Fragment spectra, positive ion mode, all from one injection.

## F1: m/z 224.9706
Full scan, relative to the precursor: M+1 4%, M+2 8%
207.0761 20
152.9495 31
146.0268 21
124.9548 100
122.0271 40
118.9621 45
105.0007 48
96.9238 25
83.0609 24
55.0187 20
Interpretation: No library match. No confident formula. Low-mass fragments fit 55.0187 C3H3O+. Retention time: 481 s. CE 30.

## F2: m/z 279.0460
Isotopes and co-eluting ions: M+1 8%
234.1331 43
189.9988 51 C6H8NO2S2+ (C3H7NO2 lost)
158.0269 34 C6H8NO2S+ (C3H7NO2S lost)
148.0425 100 C5H10NO2S+ (C4H5NO2S lost)
146.0269 15 C5H8NO2S+ (C4H7NO2S lost)
142.0497 25 C6H8NO3+ (C3H7NOS2 lost)
132.0113 65 C4H6NO2S+ (C5H9NO2S lost)
118.0863 26 C5H12NO2+ (C4H3NO2S2 lost)
117.0547 16 C5H9O3+ (C4H6N2OS2 lost)
114.0551 20 C5H8NO2+ (C4H7NO2S2 lost)
Interpretation: Likely formula C9H14N2O4S2 ([M+H]+, ion C9H15N2O4S2+). (p = 0.71). Retention time: 492 s. CE 30.
Ranked candidates for C9H14N2O4S2 [M+H]+: O=C(O)C1CSC(CC2NC(C(=O)O)CS2)N1 (in silico) (0.15); not listed (0.85)

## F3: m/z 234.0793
234.0786 17 C9H16NO4S+ precursor
188.0737 100 C8H14NO2S+ (CH2O2 lost)
188.0374 47 C7H10NO3S+ (C2H6O lost)
170.0632 17 C8H12NOS+ (CH2O2 + H2O lost)
160.0425 16 C6H10NO2S+ (C3H6O2 lost)
142.0498 40 C6H8NO3+ (C3H8OS lost)
130.0862 24 C6H12NO2+ (C3H4O2S lost)
84.0813 30 C5H10N+ (C4H6O4S lost)
72.0815 19 C4H10N+ (C5H6O4S lost)
70.0658 22 C4H8N+ (C5H8O4S lost)
Interpretation: Likely formula C9H15NO4S ([M+H]+, ion C9H16NO4S+). (p = 0.88) The spectrum may be mixed. Retention time: 478 s. CE 30.

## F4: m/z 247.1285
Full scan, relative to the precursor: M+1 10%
230.1020 21 C10H16NO5+ (NH3 lost)
184.0966 30 C9H14NO3+ (CH5NO2 lost)
160.0425 27
130.0498 26 C5H8NO3+ (C5H11NO2 lost)
118.0863 99 C5H12NO2+ (C5H7NO3 lost)
90.0554 17 C3H8NO2+ (C7H11NO3 lost)
86.0969 13 C5H12N+ (C5H7NO5 lost)
84.0449 30 C4H6NO+ (C6H13NO4 lost)
72.0815 100 C4H10N+ (C6H9NO5 lost)
70.0658 15 C4H8N+ (C6H11NO5 lost)
Interpretation: [M+H]+ of C10H18N2O5; best candidate, uncertain: gamma-glutamylvaline, CC(C)C(NC(=O)CCC(N)C(=O)O)C(=O)O. (p = 0.67). Retention time: 492 s. CE 30.
Ranked candidates for C10H18N2O5 [M+H]+: gamma-glutamylvaline, CC(C)C(NC(=O)CCC(N)C(=O)O)C(=O)O (0.67); 2-amino-5-[[(1S)-1-carboxybutyl]amino]-5-oxopentanoic acid, CCCC(NC(=O)CCC(N)C(=O)O)C(=O)O (0.04); not listed (0.29)

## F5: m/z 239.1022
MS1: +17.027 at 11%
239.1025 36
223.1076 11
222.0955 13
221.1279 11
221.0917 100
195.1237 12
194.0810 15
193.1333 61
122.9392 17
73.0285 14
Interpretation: Likely formula C11H14N2O4 ([M+H]+, ion C11H15N2O4+). Retention time: 490 s. CE 30.

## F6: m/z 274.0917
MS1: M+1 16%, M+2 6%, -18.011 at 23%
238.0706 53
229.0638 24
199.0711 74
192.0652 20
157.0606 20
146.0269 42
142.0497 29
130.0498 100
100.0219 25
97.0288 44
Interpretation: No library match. No confident formula. Mass differences fit 2 H2O to 238.0706, C5H8O4 to 142.0497. Low-mass fragments fit 157.0606 C6H9N2O3+, 142.0497 C6H8NO3+, 130.0498 C5H8NO3+, 97.0288 C5H5O2+. Retention time: 492 s. CE 30.

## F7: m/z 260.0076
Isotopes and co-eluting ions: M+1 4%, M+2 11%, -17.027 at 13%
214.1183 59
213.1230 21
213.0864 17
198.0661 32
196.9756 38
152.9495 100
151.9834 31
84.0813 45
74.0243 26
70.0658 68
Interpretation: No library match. No confident formula. Low-mass fragments fit 74.0243 C2H4NO2+. Retention time: 495 s. CE 30.

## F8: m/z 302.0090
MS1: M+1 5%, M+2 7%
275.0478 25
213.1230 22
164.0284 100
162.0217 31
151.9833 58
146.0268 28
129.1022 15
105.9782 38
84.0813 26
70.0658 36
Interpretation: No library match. No confident formula. Low-mass fragments fit 84.0813 C5H10N+, 70.0658 C4H8N+. Often a marker: 84.0813 (lysine or pipecolate immonium), 70.0658 (proline immonium); isomers are possible. Retention time: 484 s. CE 30.

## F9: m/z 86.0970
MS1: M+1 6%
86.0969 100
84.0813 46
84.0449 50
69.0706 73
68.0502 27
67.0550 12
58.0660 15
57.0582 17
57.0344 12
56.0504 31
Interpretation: Likely formula C5H11N ([M+H]+, ion C5H12N+). Retention time: 478 s. CE 30.

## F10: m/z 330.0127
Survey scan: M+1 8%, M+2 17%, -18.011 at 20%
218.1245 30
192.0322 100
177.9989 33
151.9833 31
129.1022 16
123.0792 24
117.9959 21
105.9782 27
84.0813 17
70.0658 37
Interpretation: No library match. No confident formula. Low-mass fragments fit 84.0813 C5H10N+, 70.0658 C4H8N+. Often a marker: 84.0813 (lysine or pipecolate immonium), 70.0658 (proline immonium); isomers are possible. Retention time: 485 s. CE 30.

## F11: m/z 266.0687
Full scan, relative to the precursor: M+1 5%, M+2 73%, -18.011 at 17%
248.0579 11 C9H14NO5S+ (H2O lost)
224.0582 13 C7H14NO5S+ (C2H2O lost)
222.0580 25
167.0813 19
148.0226 100 C8H6NS+ (CH10O6 lost)
147.0303 52
146.0268 81 C5H8NO2S+ (C4H8O4 lost)
122.0270 15 C3H8NO2S+ (C6H8O4 lost)
102.0176 9
100.0218 13 C4H6NS+ (C5H10O6 lost)
Interpretation: Best ion formula, uncertain: C9H16NO6S+. (p = 0.60). Retention time: 484 s. CE 30.

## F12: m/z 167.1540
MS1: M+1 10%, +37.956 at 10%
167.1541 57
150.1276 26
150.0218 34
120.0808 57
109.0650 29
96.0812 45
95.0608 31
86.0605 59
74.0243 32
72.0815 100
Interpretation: The ion is C10H19N2+. Much of the strong signal is not assigned to this ion. Retention time: 493 s. CE 30.

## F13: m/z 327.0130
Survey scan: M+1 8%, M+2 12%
279.0099 11 C8H11N2O5S2+ (CH4S lost)
250.1014 4
233.0045 5 C7H9N2O3S2+ (C2H6O2S lost)
168.0145 16 C4H10NO2S2+ (C5H5NO3S lost)
166.0609 11
150.9881 13 C4H7O2S2+ (C5H8N2O3S lost)
148.0061 14 C4H6NO3S+ (C5H9NO2S2 lost)
133.0147 5
132.0113 100 C4H6NO2S+ (C5H9NO3S2 lost)
86.0064 8 C3H4NS+
Interpretation: Likely formula C9H14N2O5S3 ([M+H]+, ion C9H15N2O5S3+). (p = 0.84). Retention time: 477 s. CE 30.

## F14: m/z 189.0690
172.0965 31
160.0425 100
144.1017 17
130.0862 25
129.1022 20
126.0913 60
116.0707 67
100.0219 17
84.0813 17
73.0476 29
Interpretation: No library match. Candidate ion formulas, none certain: C7H13N2O2S+, score 0.76. If C7H13N2O2S+: fragments: 160.0425 C6H10NO2S+, 130.0862 C6H12NO2+, 129.1022 C6H13N2O+, 126.0913 C7H12NO+, 116.0707 C5H10NO2+, 100.0219 C4H6NS+, 84.0813 C5H10N+. The spectrum may be mixed. Retention time: 494 s. CE 30.

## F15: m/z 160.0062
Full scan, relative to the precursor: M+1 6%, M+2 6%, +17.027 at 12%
160.0061 100 C5H6NO3S+ precursor
143.0034 94 C5H5NO2S+•
141.9956 24 C5H4NO2S+ (H2O lost)
116.0707 36
115.0326 11
114.0373 23
114.0010 67 C4H4NOS+ (CH2O2 lost)
98.0063 37 C4H4NS+ (CH2O3 lost)
88.0762 14
86.0064 9 C3H4NS+ (C2H2O3 lost)
Interpretation: Likely formula C5H5NO3S ([M+H]+, ion C5H6NO3S+). (p = 0.81). Retention time: 488 s. CE 30.
Ranked candidates for C5H5NO3S [M+H]+: O=C(O)C1=NC=CS(O)=C1 (in silico) (0.18); not listed (0.82)

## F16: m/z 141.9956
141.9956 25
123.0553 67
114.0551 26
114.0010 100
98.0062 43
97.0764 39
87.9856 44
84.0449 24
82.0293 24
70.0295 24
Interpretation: Best ion formula, uncertain: C5H4NO2S+. Much of the strong signal is not assigned to this ion. Retention time: 491 s. CE 30.

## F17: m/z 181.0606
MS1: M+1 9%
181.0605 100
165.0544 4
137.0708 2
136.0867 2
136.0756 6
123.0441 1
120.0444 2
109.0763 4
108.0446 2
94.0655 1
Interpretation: The ion is C8H9N2O3+. Another ion of the same compound would help confirm this. Retention time: 499 s. CE 30.

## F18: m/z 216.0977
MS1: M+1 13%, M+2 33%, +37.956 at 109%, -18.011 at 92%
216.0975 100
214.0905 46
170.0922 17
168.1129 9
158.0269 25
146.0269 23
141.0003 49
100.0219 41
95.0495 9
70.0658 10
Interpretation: The ion is C8H14N3O4+. Another ion of the same compound would help confirm this. Much of the strong signal is not assigned to this ion. Retention time: 489 s. CE 30.

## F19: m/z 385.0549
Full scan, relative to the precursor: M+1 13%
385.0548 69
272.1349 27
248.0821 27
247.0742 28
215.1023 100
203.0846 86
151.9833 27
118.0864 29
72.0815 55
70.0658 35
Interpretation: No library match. Candidate ion formulas, none certain: C11H17N2O11S+, score 0.19. Low-mass fragments fit 118.0864 C5H12NO2+, 72.0815 C4H10N+, 70.0658 C4H8N+. Often a marker: 70.0658 (proline immonium); isomers are possible. Retention time: 474 s. CE 30.

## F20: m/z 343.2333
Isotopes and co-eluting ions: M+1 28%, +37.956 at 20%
228.1703 10 C11H22N3O2+ (C5H9NO2 lost)
183.1489 6 C10H19N2O+ (C6H12N2O3 lost)
178.0721 16
156.0766 8 C6H10N3O2+ (C10H21NO2 lost)
129.1022 100 C6H13N2O+
116.0707 21 C5H10NO2+
104.0709 7 C4H10NO2+
84.0813 14 C5H10N+
72.0815 8 C4H10N+
70.0658 14 C4H8N+
Interpretation: Tentatively Lys-Val-Pro, CC(C)C(NC(=O)C(N)CCCCN)C(=O)N1CCCC1C(=O)O or a related isomer (C16H30N4O4, [M+H]+). (p = 0.65). Retention time: 475 s. CE 30.
Ranked candidates for C16H30N4O4 [M+H]+: Lys-Val-Pro, CC(C)C(NC(=O)C(N)CCCCN)C(=O)N1CCCC1C(=O)O (0.65); not listed (0.35)

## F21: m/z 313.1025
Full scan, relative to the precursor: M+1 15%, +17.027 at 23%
267.0970 42 C12H15N2O5+ (CH2O2 lost)
249.0865 9 C12H13N2O4+ (CH2O2 + H2O lost)
207.9896 9
205.9937 68
185.0636 11
184.0602 100 C8H10NO4+ (C5H7NO3 lost)
172.0602 8 C7H10NO4+ (C6H7NO3 lost)
138.0548 50 C7H8NO2+ (C6H9NO5 lost)
84.0449 12 C4H6NO+
70.0658 10 C4H8N+
Interpretation: Likely formula C13H16N2O7 ([M+H]+, ion C13H17N2O7+). (p = 0.78). Retention time: 497 s. CE 30.

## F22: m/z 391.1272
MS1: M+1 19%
302.0800 5 C11H16N3O5S+ (C3H7NO2 lost)
201.0867 8 C8H13N2O4+ (C6H10N2O3S lost)
200.1027 5 C8H14N3O3+ (C6H9NO4S lost)
191.0482 30
147.0303 5
146.0269 100 C5H8NO2S+
129.0658 5 C5H9N2O2+
101.0713 5 C4H9N2O+
100.0218 5 C4H6NS+
84.0449 4
Interpretation: Best ion formula, uncertain: C14H23N4O7S+. (p = 0.59). Retention time: 482 s. CE 30.

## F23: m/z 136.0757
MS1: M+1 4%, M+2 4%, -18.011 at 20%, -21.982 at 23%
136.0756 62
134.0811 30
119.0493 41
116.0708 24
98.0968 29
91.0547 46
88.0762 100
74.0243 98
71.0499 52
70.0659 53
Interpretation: The ion is C8H10NO+. Retention time: 486 s. CE 30.

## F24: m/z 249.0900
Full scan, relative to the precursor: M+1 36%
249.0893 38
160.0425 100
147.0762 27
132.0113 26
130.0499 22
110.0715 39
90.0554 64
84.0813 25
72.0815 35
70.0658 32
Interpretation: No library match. No confident formula. Low-mass fragments fit 147.0762 C5H11N2O3+, 130.0499 C5H8NO3+, 90.0554 C3H8NO2+, 84.0813 C5H10N+, 72.0815 C4H10N+, 70.0658 C4H8N+. Often a marker: 84.0813 (lysine or pipecolate immonium), 70.0658 (proline immonium); isomers are possible. Retention time: 478 s. CE 30.

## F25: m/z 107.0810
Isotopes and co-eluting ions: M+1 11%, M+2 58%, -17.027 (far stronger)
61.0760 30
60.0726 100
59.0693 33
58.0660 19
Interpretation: Best ion formula, uncertain: C3H11N2O2+. Another ion of the same compound would help confirm this. Much of the strong signal is not assigned to this ion. Retention time: 473 s. CE 30.

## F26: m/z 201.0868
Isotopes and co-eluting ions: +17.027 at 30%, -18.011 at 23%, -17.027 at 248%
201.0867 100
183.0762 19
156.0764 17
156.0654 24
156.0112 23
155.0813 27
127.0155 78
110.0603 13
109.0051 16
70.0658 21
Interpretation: Best ion formula, uncertain: C8H13N2O4+. Retention time: 483 s. CE 30.

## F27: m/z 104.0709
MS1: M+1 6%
59.0693 5
58.0660 100 C3H8N+ (CH2O2 lost)
Interpretation: Best ion formula, uncertain: C4H10NO2+. (p = 0.80). Retention time: 476 s. CE 30.
Ranked candidates for C4H9NO2 [M+H]+: Dimethylglycine, CN(C)CC(=O)O (0.21); N-Ethylglycine, CCNCC(=O)O (0.05); not listed (0.74)

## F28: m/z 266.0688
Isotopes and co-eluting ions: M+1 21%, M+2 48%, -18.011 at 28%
248.0581 9 C9H14NO5S+ (H2O lost)
224.0583 10 C7H14NO5S+ (C2H2O lost)
222.0580 17
188.0373 8 C7H10NO3S+ (C2H6O3 lost)
149.0259 8
148.0226 100 C8H6NS+ (CH10O6 lost)
147.0303 50
146.0269 75 C5H8NO2S+ (C4H8O4 lost)
122.0271 17 C3H8NO2S+ (C6H8O4 lost)
100.0218 12 C4H6NS+ (C5H10O6 lost)
Interpretation: Best ion formula, uncertain: C9H16NO6S+. (p = 0.60). Retention time: 472 s. CE 30.

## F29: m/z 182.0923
182.0921 100 C8H12N3O2+ precursor
165.0544 28
137.0709 23 C7H9N2O+ (CH3NO lost)
136.0867 21 C7H10N3+ (CH2O2 lost)
136.0756 55
123.0441 15 C7H7O2+ (CH5N3 lost)
120.0445 16 C7H6NO+ (CH6N2O lost)
109.0762 41 C6H9N2+ (C2H3NO2 lost)
108.0446 22 C6H6NO+ (C2H6N2O lost)
94.0655 12 C6H8N+ (C2H4N2O2 lost)
Interpretation: Likely formula C8H11N3O2 ([M+H]+, ion C8H12N3O2+). Likely class: Carboxylic acids and derivatives. (p = 0.94) The spectrum may be mixed. Retention time: 497 s. CE 30.
Ranked candidates for C8H11N3O2 [M+H]+: CC1NC(C(=O)O)Cc2[nH]cnc21 (0.09); Cn1cnc2c1CC(C(=O)O)NC2 (0.08); CC1(C(=O)O)Cc2nc[nH]c2CN1 (0.03); not listed (0.80)

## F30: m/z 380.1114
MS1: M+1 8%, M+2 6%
344.0902 5 C13H18N3O6S+ (2 H2O lost)
261.0534 5 C9H13N2O5S+ (C4H9NO3 lost)
233.0586 16 C8H13N2O4S+ (C5H9NO4 lost)
216.0322 8 C8H10NO4S+ (C5H12N2O4 lost)
171.0762 14 C7H11N2O3+
147.0303 5
146.0268 100 C5H8NO2S+
144.0654 4 C6H10NO3+
120.0656 8 C4H10NO3+
100.0218 5 C4H6NS+
Interpretation: Likely formula C13H21N3O8S ([M+H]+, ion C13H22N3O8S+). (p = 0.85). Retention time: 501 s. CE 30.

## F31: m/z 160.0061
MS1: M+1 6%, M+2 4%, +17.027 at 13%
160.0061 100 C5H6NO3S+ precursor
143.0034 90 C5H5NO2S+•
141.9956 22 C5H4NO2S+ (H2O lost)
114.0373 31
114.0010 80 C4H4NOS+ (CH2O2 lost)
102.0553 28
101.0600 22
98.0062 36 C4H4NS+ (CH2O3 lost)
84.0449 38 C4H6NO+ (CO2S lost)
60.0816 19
Interpretation: Likely formula C5H5NO3S ([M+H]+, ion C5H6NO3S+). (p = 0.79). Retention time: 476 s. CE 30.
Ranked candidates for C5H5NO3S [M+H]+: O=C(O)C1=NC=CS(O)=C1 (in silico) (0.18); not listed (0.82)

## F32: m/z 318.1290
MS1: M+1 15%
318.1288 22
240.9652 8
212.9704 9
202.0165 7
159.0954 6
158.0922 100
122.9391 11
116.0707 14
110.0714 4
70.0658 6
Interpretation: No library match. Candidate ion formulas, none certain: C12H20N3O7+, score 0.46. Low-mass fragments fit 158.0922 C6H12N3O2+, 116.0707 C5H10NO2+, 70.0658 C4H8N+. Retention time: 500 s. CE 30.

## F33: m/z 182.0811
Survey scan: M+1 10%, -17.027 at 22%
166.0579 6
165.0545 53 C9H9O3+ (NH3 lost)
147.0439 16 C9H7O2+ (H2O + NH3 lost)
137.0789 9
136.0867 18
136.0756 100 C8H10NO+ (CH2O2 lost)
123.0441 27 C7H7O2+ (C2H5NO lost)
119.0493 12 C8H7O+ (CH5NO2 lost)
109.0763 30
95.0608 8
Interpretation: [M+H]+ of C9H11NO3; best candidate, uncertain: Tyrosine, NC(Cc1ccc(O)cc1)C(=O)O. (p = 0.52). Retention time: 479 s. CE 30.
Ranked candidates for C9H11NO3 [M+H]+: Tyrosine, NC(Cc1ccc(O)cc1)C(=O)O (0.52); not listed (0.48)

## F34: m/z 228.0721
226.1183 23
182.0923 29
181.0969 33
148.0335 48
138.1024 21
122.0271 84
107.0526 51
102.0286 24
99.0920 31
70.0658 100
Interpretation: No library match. No confident formula. Retention time: 496 s. CE 30.

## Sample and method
Organism: Mus musculus gut microbiota
Acquired on: Thermo Q Exactive Orbitrap
Time: 24 h
Dose: 4 g/L
Method: HILIC positive mode
Material: culture medium of fecal microbiota
Treatment: 13C-cellulose
Sample metadata: matrix: Media
Study: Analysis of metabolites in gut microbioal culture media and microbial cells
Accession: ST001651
